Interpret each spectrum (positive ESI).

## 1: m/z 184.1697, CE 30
100.113: 100 <C6H14N+ (C5H8O lost)>
71.086: 96 <C5H11+>
86.097: 90 <C5H12N+ (C6H10O lost)>
124.112: 27 <C8H14N+ (C3H8O lost)>
84.082: 26 <C5H10N+>
98.097: 22 <C6H12N+ (C5H10O lost)>
125.108: 19
184.170: 17 <C11H22NO+ precursor>
113.108: 17
104.993: 17
69.071: 11 <C5H9+>
57.071: 9 <C4H9+>
181.170: 9
119.019: 7
142.123: 7 <C8H16NO+ (C3H6 lost)>
98.976: 7
99.093: 7
83.086: 7 <C6H11+>
72.081: 7 <C4H10N+>
142.035: 6
182.190: 6
58.066: 5 <C3H8N+>
72.090: 5
101.116: 5
81.070: 5 <C6H9+>
127.123: 5
160.045: 4
127.015: 4
87.100: 4
56.050: 4 <C3H6N+>
141.138: 4
101.009: 4
70.066: 3
Result: Ion C11H22NO+, likely [M+H]+ of C11H21NO; structure open. (p = 0.84) The spectrum may be mixed. Eluted at 510 s.

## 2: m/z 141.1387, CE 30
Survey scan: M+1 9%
141.139: 100 <C8H17N2+ precursor>
58.066: 50 <C3H8N+ (C5H9N lost)>
72.082: 19 <C4H10N+ (C4H7N lost)>
102.128: 14 <C6H16N+ (C2HN lost)>
84.081: 12 <C5H10N+ (C3H7N lost)>
56.050: 8 <C3H6N+ (C5H11N lost)>
70.066: 4 <C4H8N+ (C4H9N lost)>
57.071: 4 <C4H9+ (C4H8N2 lost)>
139.123: 3
86.097: 2 <C5H12N+ (C3H5N lost)>
60.082: 2
102.092: 2
Result: Ion C8H17N2+, likely [M+H]+ of C8H16N2; structure open. (p = 0.72). Eluted at 515 s.

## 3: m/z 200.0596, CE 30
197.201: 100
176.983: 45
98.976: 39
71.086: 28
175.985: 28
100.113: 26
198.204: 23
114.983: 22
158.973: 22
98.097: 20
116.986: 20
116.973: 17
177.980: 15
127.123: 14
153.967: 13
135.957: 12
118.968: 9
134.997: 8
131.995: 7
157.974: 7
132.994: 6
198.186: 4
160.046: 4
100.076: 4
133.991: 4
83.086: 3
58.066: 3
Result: No formula scored well. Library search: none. The spectrum may be mixed. Eluted at 512 s.

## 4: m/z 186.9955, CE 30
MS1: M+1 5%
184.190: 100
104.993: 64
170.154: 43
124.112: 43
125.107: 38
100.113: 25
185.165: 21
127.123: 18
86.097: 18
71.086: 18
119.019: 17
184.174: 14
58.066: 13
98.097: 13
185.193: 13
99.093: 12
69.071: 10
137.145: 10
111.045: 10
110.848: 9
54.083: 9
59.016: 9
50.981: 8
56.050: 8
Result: No formula scored well. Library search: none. Eluted at 510 s.

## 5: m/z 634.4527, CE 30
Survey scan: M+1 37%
89.060: 100 <C4H9O2+>
92.078: 79
133.086: 60 <C6H13O3+>
85.102: 55 <C6H13+>
291.233: 49 <C19H31O2+>
71.086: 39 <C5H11+>
133.885: 36
Result: [M+NH4]+ of C33H60O10; probably Nonoxynol-9, CCCCCCCCCc1ccc(OCCOCCOCCOCCOCCOCCOCCOCCOCCO)cc1 or a near isomer. (p = 0.88). Eluted at 511 s.
Ranked candidates for C33H60O10 [M+NH4]+: 0.33 Nonoxynol-9, CCCCCCCCCc1ccc(OCCOCCOCCOCCOCCOCCOCCOCCOCCO)cc1 | 0.67 none of these

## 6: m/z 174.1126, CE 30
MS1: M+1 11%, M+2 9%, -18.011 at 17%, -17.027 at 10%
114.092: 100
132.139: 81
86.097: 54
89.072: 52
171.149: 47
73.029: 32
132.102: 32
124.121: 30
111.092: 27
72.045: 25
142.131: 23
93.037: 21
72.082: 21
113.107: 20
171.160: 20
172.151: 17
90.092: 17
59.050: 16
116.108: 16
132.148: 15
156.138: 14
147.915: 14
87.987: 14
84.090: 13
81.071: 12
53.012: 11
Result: Ion C8H16NO3+, likely [M+H]+ of C8H15NO3; structure open. Much of the strong signal is not assigned to this ion. Eluted at 515 s.

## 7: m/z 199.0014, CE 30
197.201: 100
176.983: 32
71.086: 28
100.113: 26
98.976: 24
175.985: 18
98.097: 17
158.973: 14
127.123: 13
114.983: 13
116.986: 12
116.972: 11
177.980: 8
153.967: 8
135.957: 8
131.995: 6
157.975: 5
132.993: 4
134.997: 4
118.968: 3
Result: No formula scored well. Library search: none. The spectrum may be mixed. Eluted at 513 s.

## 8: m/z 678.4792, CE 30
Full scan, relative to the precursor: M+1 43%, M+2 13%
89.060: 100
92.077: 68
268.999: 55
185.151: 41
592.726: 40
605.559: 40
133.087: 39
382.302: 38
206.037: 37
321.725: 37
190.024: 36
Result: Tentative composition C35H68NO11+. This scan alone may not settle the call. Eluted at 512 s.

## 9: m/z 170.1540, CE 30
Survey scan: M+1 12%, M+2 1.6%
170.154: 100 <C10H20NO+ precursor>
141.127: 61 <C9H17O+ (CH3N lost)>
123.117: 58 <C9H15+ (CH5NO lost)>
86.097: 58 <C5H12N+ (C5H8O lost)>
71.086: 56 <C5H11+ (C5H9NO lost)>
72.082: 53 <C4H10N+ (C6H10O lost)>
100.113: 52 <C6H14N+ (C4H6O lost)>
111.092: 37
83.086: 25 <C6H11+ (C4H9NO lost)>
110.097: 20 <C7H12N+ (C3H8O lost)>
84.081: 19 <C5H10N+ (C5H10O lost)>
70.066: 11 <C4H8N+>
55.055: 11 <C4H7+>
89.072: 10
72.045: 9 <C3H6NO+ (C7H14 lost)>
57.071: 8 <C4H9+>
98.097: 8 <C6H12N+ (C4H8O lost)>
99.092: 6
167.155: 6
142.131: 5
124.120: 5
56.050: 4 <C3H6N+>
58.066: 4 <C3H8N+>
81.070: 4 <C6H9+ (C4H11NO lost)>
87.100: 4
69.071: 4 <C5H9+>
132.138: 4 <C7H18NO+ (C3H2 lost)>
112.112: 4 <C7H14N+ (C3H6O lost)>
127.123: 3
113.108: 3
67.055: 3 <C5H7+>
71.050: 3 <C4H7O+ (C6H13N lost)>
101.116: 2
112.076: 2
68.050: 2
112.095: 2
Result: Ion C10H20NO+, likely [M+H]+ of C10H19NO; structure open. (p = 0.84). Eluted at 510 s.

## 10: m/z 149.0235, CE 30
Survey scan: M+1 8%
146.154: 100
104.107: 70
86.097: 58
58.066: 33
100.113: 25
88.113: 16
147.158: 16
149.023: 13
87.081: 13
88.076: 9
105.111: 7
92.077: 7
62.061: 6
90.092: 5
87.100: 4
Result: No formula scored well. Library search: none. Eluted at 513 s.

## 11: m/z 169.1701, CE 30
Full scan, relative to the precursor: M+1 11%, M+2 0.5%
169.170: 100 <C10H21N2+ precursor>
86.097: 20 <C5H12N+ (C5H9N lost)>
141.127: 20
71.086: 19 <C5H11+ (C5H10N2 lost)>
100.113: 18 <C6H14N+ (C4H7N lost)>
123.117: 17 <C9H15+ (CH6N2 lost)>
72.082: 17 <C4H10N+ (C6H11N lost)>
111.092: 11 <C6H11N2+ (C4H10 lost)>
110.097: 7 <C7H12N+ (C3H9N lost)>
83.086: 7 <C6H11+ (C4H10N2 lost)>
84.081: 6 <C5H10N+ (C5H11N lost)>
167.154: 4
70.066: 3 <C4H8N+ (C6H13N lost)>
89.072: 3
55.055: 3 <C4H7+>
98.097: 3 <C6H12N+ (C4H9N lost)>
99.092: 2 <C5H11N2+ (C5H10 lost)>
57.071: 2 <C4H9+>
72.045: 2
124.120: 2
142.131: 2
127.123: 2 <C7H15N2+ (C3H6 lost)>
58.066: 1 <C3H8N+>
101.116: 1
112.112: 1 <C7H14N+ (C3H7N lost)>
56.050: 1 <C3H6N+>
87.100: 1
69.071: 1 <C5H9+>
81.071: 1 <C6H9+ (C4H12N2 lost)>
113.108: 1 <C6H13N2+ (C4H8 lost)>
73.085: 1
112.095: 1
128.107: 1
71.050: 1
112.076: 1
68.050: 1
Result: Tentative composition C10H21N2+. (p = 0.56). Eluted at 517 s.

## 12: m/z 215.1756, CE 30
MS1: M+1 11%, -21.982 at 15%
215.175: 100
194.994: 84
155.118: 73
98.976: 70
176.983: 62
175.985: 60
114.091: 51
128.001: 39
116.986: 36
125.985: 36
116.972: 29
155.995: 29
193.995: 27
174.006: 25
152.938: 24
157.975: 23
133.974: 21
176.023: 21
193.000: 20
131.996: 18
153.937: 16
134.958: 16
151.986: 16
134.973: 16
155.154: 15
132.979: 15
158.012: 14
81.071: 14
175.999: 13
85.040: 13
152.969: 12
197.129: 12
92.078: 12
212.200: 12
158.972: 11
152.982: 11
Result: Tentative composition C11H23N2O2+. The call may need more than this one scan. Much of the strong signal is not assigned to this ion. Eluted at 510 s.

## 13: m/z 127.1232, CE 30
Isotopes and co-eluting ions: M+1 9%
127.123: 100 <C7H15N2+ precursor>
58.066: 85 <C3H8N+ (C4H7N lost)>
70.066: 22 <C4H8N+ (C3H7N lost)>
56.050: 17 <C3H6N+ (C4H9N lost)>
88.113: 9 <C5H14N+ (C2HN lost)>
72.082: 4 <C4H10N+ (C3H5N lost)>
59.069: 3
110.097: 3
99.081: 3
125.107: 3
Result: Ion C7H15N2+, likely [M+H]+ of C7H14N2; structure open. (p = 0.71). Eluted at 517 s.

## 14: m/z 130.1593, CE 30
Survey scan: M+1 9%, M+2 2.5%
90.092: 100
86.097: 98 <C5H12N+ (C3H8 lost)>
72.082: 67 <C4H10N+ (C4H10 lost)>
58.066: 35 <C3H8N+ (C5H12 lost)>
127.123: 26
88.113: 13 <C5H14N+ (C3H6 lost)>
130.159: 12 <C8H20N+ precursor>
100.113: 12 <C6H14N+ (C2H6 lost)>
115.136: 11
70.066: 7
114.128: 7 <C7H16N+ (CH4 lost)>
56.050: 6
128.127: 5
73.089: 3
Result: Ion formula C8H20N+; adduct and structure open. Class: Organonitrogen compounds. (p = 0.95). Eluted at 515 s.
Ranked candidates for C8H20N [M]+: 0.06 diethyl-methyl-propylazanium, CCC[N+](C)(CC)CC | 0.04 Tetraethylammonium, CC[N+](CC)(CC)CC | 0.90 none of these

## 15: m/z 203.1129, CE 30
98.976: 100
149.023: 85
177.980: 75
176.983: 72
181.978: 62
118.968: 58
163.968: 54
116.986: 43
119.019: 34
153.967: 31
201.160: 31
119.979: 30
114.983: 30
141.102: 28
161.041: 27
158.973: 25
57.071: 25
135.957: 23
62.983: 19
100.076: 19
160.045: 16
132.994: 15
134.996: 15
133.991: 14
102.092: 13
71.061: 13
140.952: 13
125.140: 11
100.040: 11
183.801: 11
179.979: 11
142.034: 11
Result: Small ions: 102.092 C5H12NO+, 100.076 C5H10NO+, 100.040 C4H6NO2+, 71.061 C3H7N2+. No formula scored well. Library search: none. The spectrum may be mixed. Eluted at 513 s.

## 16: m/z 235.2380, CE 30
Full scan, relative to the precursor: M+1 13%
118.123: 100 <C6H16NO+>
132.138: 11 <C7H18NO+>
119.126: 7
Result: Tentative composition C12H31N2O2+. The call may need more than this one scan. (p = 0.67). Eluted at 511 s.

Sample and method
Source: Homo sapiens
Instrument: Thermo Q Exactive Orbitrap
Strain: K562
Material: cultured cells
Genotype: IFITM3 overexpression
This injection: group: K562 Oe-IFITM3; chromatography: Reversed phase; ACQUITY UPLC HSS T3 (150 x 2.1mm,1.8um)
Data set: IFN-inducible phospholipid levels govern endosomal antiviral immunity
